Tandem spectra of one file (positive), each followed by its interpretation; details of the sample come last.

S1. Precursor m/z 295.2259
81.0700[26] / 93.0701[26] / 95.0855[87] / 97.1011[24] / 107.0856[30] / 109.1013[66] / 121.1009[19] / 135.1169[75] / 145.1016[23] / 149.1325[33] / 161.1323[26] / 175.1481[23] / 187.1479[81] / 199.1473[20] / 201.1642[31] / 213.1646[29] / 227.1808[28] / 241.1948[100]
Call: Tentative composition C18H31O3+. RT = 345 s.
Peak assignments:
  241.1948 = C18H25+ loss of 3 H2O
  213.1646 = C16H21+ loss of C2H10O3
  201.1642 = C15H21+ loss of C3H10O3
  199.1473 = C15H19+ loss of C3H12O3
  175.1481 = C13H19+
  161.1323 = C12H17+
  149.1325 = C11H17+
  145.1016 = C11H13+
  135.1169 = C10H15+
  121.1009 = C9H13+
  109.1013 = C8H13+
  107.0856 = C8H11+
  97.1011 = C7H13+
  95.0855 = C7H11+
  93.0701 = C7H9+
  81.0700 = C6H9+
Candidates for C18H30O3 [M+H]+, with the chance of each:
  juvenile hormone I, CCC(=CCCC(C)=CC(=O)OC)CCC1OC1(C)CC 0.08
  CC12CCC3C(CCC4C(C)(C)C(O)CCC34C)(CO1)O2 0.05
  something else 0.87

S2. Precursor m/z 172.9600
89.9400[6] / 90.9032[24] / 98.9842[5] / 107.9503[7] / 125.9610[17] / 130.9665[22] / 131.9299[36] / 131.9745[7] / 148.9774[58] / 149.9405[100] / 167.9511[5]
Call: Likely inorganic or metal-containing ion. RT = 352 s

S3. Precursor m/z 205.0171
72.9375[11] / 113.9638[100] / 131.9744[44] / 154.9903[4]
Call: Likely inorganic or metal-containing ion. RT = 352 s

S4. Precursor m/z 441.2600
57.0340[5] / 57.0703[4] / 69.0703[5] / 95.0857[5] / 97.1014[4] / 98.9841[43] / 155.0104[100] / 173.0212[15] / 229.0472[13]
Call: A weak lead: LPG O-14:1, C20H41O8P, [M+H]+. RT = 354 s.
Peak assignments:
  229.0472 = C6H14O7P+
  173.0212 = C3H10O6P+
  155.0104 = C3H8O5P+
  98.9841 = H4O4P+
  97.1014 = C7H13+
  95.0857 = C7H11+
  69.0703 = C5H9+
  57.0703 = C4H9+
  57.0340 = C3H5O+

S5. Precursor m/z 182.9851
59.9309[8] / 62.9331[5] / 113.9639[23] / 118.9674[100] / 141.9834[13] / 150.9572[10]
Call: Likely inorganic or metal-containing ion. RT = 356 s

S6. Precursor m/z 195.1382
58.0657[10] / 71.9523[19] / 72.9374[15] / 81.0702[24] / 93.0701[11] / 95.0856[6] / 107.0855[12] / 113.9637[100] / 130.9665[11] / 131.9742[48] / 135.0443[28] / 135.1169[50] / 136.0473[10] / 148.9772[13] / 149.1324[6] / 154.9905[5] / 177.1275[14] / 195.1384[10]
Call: Composition C12H19O2+; not identified further. This scan alone may not settle the call. Some main peaks are unassigned, so the spectrum may be mixed. RT = 346 s

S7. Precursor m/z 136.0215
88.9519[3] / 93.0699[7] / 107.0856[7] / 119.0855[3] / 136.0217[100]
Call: Tentative composition C7H6NS+. RT = 329 s

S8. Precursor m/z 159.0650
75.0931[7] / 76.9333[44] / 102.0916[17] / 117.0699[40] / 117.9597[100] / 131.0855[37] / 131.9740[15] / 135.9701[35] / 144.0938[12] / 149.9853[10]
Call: Likely inorganic or metal-containing ion. This scan alone may not settle the call. RT = 325 s

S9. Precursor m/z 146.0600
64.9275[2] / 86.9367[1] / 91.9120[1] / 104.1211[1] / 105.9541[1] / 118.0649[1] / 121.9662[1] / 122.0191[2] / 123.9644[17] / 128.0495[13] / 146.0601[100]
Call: Tentative composition C9H8NO+. RT = 353 s

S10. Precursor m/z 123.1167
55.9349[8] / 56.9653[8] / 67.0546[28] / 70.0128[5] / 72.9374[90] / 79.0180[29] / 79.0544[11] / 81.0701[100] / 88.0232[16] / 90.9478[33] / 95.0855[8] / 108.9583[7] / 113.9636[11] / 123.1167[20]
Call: Composition C9H15+; not identified further. RT = 320 s

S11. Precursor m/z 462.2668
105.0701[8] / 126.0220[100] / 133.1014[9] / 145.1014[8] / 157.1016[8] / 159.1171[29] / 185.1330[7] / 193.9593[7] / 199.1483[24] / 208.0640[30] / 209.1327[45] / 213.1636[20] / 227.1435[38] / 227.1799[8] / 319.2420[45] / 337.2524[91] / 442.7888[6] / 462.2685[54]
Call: Tentative composition C26H40NO4S+. RT = 333 s.
Peak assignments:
  462.2685 = C26H40NO4S+ precursor
  337.2524 = C24H33O+
  319.2420 = C24H31+
  227.1799 = C17H23+
  227.1435 = C16H19O+
  213.1636 = C16H21+
  209.1327 = C16H17+
  208.0640 = C7H14NO4S+
  199.1483 = C15H19+
  185.1330 = C14H17+
  159.1171 = C12H15+
  157.1016 = C12H13+
  145.1014 = C11H13+
  133.1014 = C10H13+
  126.0220 = C2H8NO3S+
  105.0701 = C8H9+

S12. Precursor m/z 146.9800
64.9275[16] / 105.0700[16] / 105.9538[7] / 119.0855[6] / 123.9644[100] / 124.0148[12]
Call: Likely inorganic or metal-containing ion. This scan alone may not settle the call. RT = 329 s

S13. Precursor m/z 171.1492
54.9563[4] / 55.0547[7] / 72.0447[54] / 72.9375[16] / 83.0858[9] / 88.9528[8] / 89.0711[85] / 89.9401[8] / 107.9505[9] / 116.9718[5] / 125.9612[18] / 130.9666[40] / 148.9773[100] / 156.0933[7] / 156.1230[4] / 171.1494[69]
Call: Tentative composition C9H19N2O+. RT = 334 s

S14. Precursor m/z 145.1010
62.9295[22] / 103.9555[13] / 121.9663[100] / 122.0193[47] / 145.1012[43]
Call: Composition C11H13+; not identified further. This scan alone may not settle the call. Some main peaks are unassigned, so the spectrum may be mixed. RT = 326 s

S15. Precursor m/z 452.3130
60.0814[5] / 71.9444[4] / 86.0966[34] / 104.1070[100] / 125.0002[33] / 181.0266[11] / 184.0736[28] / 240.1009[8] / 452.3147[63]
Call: C22H47NO6P+; most likely C22H46NO6P as [M+H]+. No structure assigned. Class: Glycerophospholipids. RT = 348 s.
Peak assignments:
  452.3147 = C22H47NO6P+ precursor
  184.0736 = C5H15NO4P+
  181.0266 = C5H10O5P+
  125.0002 = C2H6O4P+
  104.1070 = C5H14NO+
  86.0966 = C5H12N+
  60.0814 = C3H10N+

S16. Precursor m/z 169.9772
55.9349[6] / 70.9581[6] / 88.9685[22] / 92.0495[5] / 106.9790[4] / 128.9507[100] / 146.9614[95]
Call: Likely inorganic or metal-containing ion. RT = 350 s

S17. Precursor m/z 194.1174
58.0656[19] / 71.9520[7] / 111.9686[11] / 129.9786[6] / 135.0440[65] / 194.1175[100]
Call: [M]+ of C11H16NO2; best candidate, uncertain: (4-carboxyphenyl)methyl-trimethylazanium, C[N+](C)(C)Cc1ccc(C(=O)O)cc1. RT = 340 s.
Peak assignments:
  194.1175 = C11H16NO2+ precursor
  135.0440 = C8H7O2+ loss of C3H9N
  58.0656 = C3H8N+
Candidates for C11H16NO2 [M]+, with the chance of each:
  (4-carboxyphenyl)methyl-trimethylazanium, C[N+](C)(C)Cc1ccc(C(=O)O)cc1 0.57
  (3-carboxyphenyl)methyl-trimethylazanium, C[N+](C)(C)Cc1cccc(C(=O)O)c1 0.06
  something else 0.37

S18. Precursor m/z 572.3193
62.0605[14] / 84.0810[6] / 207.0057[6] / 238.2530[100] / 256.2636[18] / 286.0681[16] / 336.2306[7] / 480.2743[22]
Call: Tentative formulas, best first: C25H51NO11P+, score 0.54; C30H47NNaO8+, score 0.28. Under C25H51NO11P+: fragments: 480.2743 C22H43NO8P+, 336.2306 C16H35NO4P+, 286.0681 C8H17NO8P+, 256.2636 C16H34NO+, 238.2530 C16H32N+, 207.0057 C6H8O6P+, 84.0810 C5H10N+, 62.0605 C2H8NO+. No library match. RT = 340 s

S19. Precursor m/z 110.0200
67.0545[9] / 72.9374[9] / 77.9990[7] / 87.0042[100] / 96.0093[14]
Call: Reads as magnesium adduct ion (MgC2H4N3O+). This scan alone may not settle the call. RT = 326 s

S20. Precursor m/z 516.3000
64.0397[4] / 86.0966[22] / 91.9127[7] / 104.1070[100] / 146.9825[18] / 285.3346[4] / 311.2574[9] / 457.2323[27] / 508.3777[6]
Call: By mass alone: 104.1070 C5H14NO+, 86.0966 C5H12N+. Often a marker: 104.1070 (choline), 86.0966 (leucine or isoleucine immonium); isomers are possible. No formula scored well. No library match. RT = 347 s

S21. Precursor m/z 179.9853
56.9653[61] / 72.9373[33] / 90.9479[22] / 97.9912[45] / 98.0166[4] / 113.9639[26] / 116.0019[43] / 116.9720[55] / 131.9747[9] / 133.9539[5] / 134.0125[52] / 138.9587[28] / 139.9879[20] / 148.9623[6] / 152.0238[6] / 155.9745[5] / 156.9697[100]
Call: Likely inorganic or metal-containing ion. RT = 354 s

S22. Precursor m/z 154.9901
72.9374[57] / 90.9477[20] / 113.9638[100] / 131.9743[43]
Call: Likely inorganic or metal-containing ion. RT = 354 s

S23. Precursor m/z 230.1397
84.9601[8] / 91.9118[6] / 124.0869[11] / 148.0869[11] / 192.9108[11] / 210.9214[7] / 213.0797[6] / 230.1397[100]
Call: Tentative composition C12H16N5+. This scan alone may not settle the call. RT = 318 s

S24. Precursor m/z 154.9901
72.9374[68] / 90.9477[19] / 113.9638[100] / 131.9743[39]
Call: Likely inorganic or metal-containing ion. RT = 321 s

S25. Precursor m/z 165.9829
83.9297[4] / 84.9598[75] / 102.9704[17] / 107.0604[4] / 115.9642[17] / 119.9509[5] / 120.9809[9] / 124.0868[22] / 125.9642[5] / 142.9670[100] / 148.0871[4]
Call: Likely inorganic or metal-containing ion. RT = 353 s

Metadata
Sample origin: Mus musculus
Acquired on: Q Exactive
Preparation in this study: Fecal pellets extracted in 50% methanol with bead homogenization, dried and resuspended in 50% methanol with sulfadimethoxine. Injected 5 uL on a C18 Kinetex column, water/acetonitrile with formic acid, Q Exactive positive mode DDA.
Setting: chronic disruption of rhythms
Time: day 48
Treatment: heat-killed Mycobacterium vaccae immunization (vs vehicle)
Strain: C57BL/6N
Latitude and longitude as deposited: 40.10 N, 107.25 W
Method: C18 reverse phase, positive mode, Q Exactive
Material: feces
Social defeat: SD
Project: ONR Primary - Stool
Tags: GNPS, stool, sleep, metabolomics
